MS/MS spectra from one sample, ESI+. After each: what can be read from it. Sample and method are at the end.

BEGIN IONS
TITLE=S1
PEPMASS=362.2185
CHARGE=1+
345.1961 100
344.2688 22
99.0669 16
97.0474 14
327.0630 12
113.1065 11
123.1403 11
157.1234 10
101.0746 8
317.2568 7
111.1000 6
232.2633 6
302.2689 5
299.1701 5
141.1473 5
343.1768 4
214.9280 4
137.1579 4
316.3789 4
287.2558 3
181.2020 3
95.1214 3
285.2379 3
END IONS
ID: Tentative composition C17H32NO7+. A better scan would help confirm this. Retention 3.8 min.

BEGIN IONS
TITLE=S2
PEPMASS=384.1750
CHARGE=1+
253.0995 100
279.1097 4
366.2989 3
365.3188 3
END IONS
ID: Tentative composition C21H26N3O2S+. A better scan would help confirm this. Retention 3.8 min.

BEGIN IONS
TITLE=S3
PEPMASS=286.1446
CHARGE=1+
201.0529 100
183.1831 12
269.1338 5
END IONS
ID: Tentative composition C17H20NO3+. Retention 3.9 min.

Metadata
Acquired on: LTQ Velos ETD
Method: LC-MS/MS lipidomics positive mode
Run type: pooled QC
Data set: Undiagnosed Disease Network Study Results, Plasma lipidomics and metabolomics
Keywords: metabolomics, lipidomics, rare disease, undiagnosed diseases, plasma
